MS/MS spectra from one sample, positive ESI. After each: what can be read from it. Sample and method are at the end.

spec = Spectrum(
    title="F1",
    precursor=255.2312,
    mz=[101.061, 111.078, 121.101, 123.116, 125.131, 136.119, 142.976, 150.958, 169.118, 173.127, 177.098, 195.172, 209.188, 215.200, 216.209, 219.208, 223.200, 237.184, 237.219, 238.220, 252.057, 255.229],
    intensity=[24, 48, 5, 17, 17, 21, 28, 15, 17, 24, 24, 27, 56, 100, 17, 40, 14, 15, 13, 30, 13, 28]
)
Tentatively the lipid FA 16:1 (C16H30O2, [M+H]+). Some main peaks are unassigned, so the spectrum may be mixed. tR 390 s.

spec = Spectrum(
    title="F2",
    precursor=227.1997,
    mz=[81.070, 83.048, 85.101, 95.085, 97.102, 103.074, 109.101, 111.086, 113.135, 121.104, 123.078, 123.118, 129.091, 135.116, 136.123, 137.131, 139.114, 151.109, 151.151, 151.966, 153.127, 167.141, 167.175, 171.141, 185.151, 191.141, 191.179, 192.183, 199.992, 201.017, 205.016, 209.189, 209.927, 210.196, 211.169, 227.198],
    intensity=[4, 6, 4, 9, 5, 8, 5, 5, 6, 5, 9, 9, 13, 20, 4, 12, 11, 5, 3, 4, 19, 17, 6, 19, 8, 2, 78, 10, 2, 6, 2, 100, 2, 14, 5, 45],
    annotation=["C6H9+", "C5H7O+", "", "C7H11+", "C7H13+", "C5H11O2+", "C8H13+", "", "", "", "", "", "C7H13O2+", "", "", "C10H17+", "", "", "", "", "C10H17O+", "", "", "", "", "", "C14H23+", "", "", "", "", "C14H25O+", "", "", "C13H23O2+", "precursor"]
)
C14H27O2+; most likely C14H26O2 as [M+H]+. No structure assigned. A better scan would help confirm this. tR 393 s.

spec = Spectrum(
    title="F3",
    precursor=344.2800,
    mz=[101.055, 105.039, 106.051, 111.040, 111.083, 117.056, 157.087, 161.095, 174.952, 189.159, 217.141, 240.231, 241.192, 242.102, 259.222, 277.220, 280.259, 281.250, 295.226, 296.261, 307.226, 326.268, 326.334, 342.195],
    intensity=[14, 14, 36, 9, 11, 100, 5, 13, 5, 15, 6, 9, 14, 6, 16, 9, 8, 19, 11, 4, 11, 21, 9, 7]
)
Best ion formula, uncertain: C19H38NO4+. tR 392 s.

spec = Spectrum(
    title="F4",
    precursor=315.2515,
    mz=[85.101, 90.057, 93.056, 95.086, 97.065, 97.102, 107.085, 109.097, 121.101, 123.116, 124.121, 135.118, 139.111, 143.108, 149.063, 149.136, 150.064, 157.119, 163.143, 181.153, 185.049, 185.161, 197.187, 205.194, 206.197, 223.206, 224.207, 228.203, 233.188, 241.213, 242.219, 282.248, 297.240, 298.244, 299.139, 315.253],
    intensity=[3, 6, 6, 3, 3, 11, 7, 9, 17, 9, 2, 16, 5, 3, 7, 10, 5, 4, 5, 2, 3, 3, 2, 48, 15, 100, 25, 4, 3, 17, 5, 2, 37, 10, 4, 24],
    annotation=["", "", "", "", "", "C7H13+", "C8H11+", "", "C9H13+", "C9H15+", "", "", "C9H15O+", "", "", "", "", "", "", "", "", "", "", "C15H25+", "", "C15H27O+", "", "", "", "", "", "", "C18H33O3+", "", "", "precursor"]
)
Tentatively the lipid MG 15:1 (C18H34O4, [M+H]+). A better scan would help confirm this. tR 388 s.

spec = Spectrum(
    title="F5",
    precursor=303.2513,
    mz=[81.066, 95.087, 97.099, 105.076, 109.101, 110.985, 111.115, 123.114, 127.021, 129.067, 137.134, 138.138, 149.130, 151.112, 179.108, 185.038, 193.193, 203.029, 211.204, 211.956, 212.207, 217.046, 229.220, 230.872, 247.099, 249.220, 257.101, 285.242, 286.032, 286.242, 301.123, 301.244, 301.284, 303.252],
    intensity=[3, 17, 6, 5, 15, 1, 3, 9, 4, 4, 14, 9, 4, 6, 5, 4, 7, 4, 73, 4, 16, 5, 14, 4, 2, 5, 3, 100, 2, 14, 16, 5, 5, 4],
    annotation=["", "", "", "", "C8H13+", "", "", "", "", "", "C10H17+", "", "", "C10H15O+", "", "", "", "", "C14H27O+", "", "", "", "", "", "", "C17H29O+", "", "C17H33O3+", "", "", "", "", "", "precursor"]
)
Tentatively the lipid MG 14:0 (C17H34O4, [M+H]+). A better scan would help confirm this. tR 387 s.

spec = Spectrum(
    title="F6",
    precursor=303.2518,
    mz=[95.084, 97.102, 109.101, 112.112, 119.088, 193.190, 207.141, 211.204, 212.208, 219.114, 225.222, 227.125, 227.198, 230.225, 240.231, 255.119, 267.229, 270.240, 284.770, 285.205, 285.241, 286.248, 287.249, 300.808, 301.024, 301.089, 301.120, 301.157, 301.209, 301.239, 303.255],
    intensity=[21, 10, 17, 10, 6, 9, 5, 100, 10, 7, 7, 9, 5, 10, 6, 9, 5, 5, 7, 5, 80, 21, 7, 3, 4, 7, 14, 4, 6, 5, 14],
    annotation=["", "C7H13+", "C8H13+", "", "", "", "", "C14H27O+", "", "", "C15H29O+", "", "C14H27O2+", "", "", "", "C17H31O2+", "", "", "", "C17H33O3+", "", "", "", "", "", "", "", "", "", "precursor"]
)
Tentatively the lipid MG 14:0 (C17H34O4, [M+H]+). A better scan would help confirm this. tR 388 s.

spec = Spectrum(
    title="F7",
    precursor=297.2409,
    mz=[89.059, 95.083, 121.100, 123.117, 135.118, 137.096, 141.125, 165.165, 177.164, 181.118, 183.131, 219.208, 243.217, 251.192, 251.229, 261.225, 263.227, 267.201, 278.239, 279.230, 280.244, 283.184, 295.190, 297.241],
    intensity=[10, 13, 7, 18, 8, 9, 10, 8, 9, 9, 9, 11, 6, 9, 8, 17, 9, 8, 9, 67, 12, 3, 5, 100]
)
C18H33O3+; most likely C18H32O3 as [M+H]+. No structure assigned. tR 388 s.

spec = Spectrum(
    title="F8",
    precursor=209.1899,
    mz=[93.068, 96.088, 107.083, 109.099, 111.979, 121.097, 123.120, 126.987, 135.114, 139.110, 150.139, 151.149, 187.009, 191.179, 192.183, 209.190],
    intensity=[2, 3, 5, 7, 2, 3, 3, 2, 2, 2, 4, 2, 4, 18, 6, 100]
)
C14H25O+; most likely C14H24O as [M+H]+. No structure assigned. tR 393 s.

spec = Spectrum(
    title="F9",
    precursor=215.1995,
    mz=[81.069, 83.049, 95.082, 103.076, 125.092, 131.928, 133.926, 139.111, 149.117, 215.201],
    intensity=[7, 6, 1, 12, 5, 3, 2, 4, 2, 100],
    annotation=["C6H9+", "C5H7O+", "", "C5H11O2+", "", "", "", "", "", "precursor"]
)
C13H27O2+; most likely C13H26O2 as [M+H]+. No structure assigned. tR 396 s.
Structure candidates for C13H26O2 [M+H]+, most likely first: Octyl valerate, CCCCCCCCOC(=O)CCCC, p=20% | Methyl laurate, CCCCCCCCCCCC(=O)OC, p=11% | Octyl isovalerate, CCCCCCCCOC(=O)CC(C)C, p=10% | 6-methylheptyl pentanoate, CCCCC(=O)OCCCCCC(C)C, p=9% | Undecyl acetate, CCCCCCCCCCCOC(C)=O, p=8% | other, p=42%

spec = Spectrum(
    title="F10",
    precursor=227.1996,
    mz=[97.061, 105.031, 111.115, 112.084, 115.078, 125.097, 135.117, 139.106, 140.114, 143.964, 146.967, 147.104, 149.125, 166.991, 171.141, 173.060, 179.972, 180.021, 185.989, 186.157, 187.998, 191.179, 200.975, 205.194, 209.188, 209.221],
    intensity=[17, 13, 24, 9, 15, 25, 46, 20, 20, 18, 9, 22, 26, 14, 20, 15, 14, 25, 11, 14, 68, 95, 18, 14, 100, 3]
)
C14H27O2+; most likely C14H26O2 as [M+H]+. No structure assigned. Some main peaks are unassigned, so the spectrum may be mixed. tR 389 s.

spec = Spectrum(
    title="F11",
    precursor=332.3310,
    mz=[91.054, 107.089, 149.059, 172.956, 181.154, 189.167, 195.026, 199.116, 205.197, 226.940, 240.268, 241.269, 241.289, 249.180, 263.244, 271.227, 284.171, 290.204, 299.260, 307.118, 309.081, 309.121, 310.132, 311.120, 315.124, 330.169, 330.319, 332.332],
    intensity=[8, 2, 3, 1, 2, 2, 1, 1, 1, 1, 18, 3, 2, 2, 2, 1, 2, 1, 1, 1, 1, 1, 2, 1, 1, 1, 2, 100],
    annotation=["C7H7+", "", "", "", "", "", "", "", "", "", "C16H34N+", "", "C17H37+", "", "", "", "", "", "", "", "", "", "", "", "", "", "", "precursor"]
)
Tentatively Benzyl-dimethyl-tetradecylammonium, CCCCCCCCCCCCCC[N+](C)(C)Cc1ccccc1 or a related isomer (C23H42N, [M]+). Class: Benzene and substituted derivatives. tR 391 s.
Structure candidates, most likely first: Benzyl-dimethyl-tetradecylammonium, CCCCCCCCCCCCCC[N+](C)(C)Cc1ccccc1 as [M]+, p=61% | N-benzylhexadecan-1-amine, CCCCCCCCCCCCCCCCNCc1ccccc1 as [M+H]+, p=3% | Piptamine(antibiotic), CCCCCCCCCCCCCCCN(C)Cc1ccccc1 as [M+H]+, p=3% | other, p=33%

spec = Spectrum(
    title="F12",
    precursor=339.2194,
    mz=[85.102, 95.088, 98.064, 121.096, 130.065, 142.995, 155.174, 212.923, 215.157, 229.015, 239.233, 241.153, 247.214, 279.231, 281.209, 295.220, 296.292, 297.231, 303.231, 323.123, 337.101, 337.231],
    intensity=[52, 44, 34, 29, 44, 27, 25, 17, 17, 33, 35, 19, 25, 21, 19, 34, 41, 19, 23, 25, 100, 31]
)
Best ion formula, uncertain: C16H35O5S+. A better scan would help confirm this. Some main peaks are unassigned, so the spectrum may be mixed. tR 386 s.

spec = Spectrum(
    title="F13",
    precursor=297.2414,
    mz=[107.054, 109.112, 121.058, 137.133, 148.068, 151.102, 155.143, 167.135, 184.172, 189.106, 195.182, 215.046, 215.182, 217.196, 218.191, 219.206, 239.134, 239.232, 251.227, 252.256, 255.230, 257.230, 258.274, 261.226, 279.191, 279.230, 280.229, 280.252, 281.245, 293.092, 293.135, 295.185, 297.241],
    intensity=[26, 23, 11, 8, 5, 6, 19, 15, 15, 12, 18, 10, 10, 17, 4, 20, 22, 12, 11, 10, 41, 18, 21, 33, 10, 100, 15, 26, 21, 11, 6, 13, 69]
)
C18H33O3+; most likely C18H32O3 as [M+H]+. No structure assigned. Some main peaks are unassigned, so the spectrum may be mixed. tR 389 s.

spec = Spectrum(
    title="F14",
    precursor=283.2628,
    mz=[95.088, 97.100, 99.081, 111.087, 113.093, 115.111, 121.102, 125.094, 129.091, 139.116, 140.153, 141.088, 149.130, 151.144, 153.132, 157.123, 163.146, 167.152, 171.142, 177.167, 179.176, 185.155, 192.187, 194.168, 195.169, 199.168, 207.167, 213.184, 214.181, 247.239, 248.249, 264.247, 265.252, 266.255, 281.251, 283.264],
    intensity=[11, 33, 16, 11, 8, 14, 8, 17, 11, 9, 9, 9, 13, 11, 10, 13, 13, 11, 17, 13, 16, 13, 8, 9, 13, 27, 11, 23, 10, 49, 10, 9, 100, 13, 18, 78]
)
The ion is C18H35O2+. tR 391 s.

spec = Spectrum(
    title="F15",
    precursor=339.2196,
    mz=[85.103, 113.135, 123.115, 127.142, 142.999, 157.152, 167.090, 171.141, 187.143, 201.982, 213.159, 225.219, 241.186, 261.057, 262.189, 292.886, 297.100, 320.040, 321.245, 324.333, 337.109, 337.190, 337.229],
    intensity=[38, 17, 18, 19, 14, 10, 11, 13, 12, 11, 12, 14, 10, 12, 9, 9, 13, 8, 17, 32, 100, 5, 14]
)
Best ion formula, uncertain: C16H35O5S+. A better scan would help confirm this. Some main peaks are unassigned, so the spectrum may be mixed. tR 390 s.

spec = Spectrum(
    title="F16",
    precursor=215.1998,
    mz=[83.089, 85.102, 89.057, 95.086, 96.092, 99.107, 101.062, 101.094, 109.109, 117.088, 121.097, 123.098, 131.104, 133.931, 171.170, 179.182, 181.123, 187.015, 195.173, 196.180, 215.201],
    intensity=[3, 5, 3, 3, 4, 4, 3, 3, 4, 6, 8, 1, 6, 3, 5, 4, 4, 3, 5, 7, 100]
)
C13H27O2+; most likely C13H26O2 as [M+H]+. No structure assigned. tR 393 s.

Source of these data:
Species: Homo sapiens
Instrument: maXis
Study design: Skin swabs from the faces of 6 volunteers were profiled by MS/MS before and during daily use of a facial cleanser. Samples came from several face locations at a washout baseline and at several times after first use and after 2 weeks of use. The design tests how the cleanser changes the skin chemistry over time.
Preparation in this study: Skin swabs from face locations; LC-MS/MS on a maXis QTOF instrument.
Run details: material: facial skin swab; time: day 14, 88 hours after use; treatment: Colgate facial cleanser
Study: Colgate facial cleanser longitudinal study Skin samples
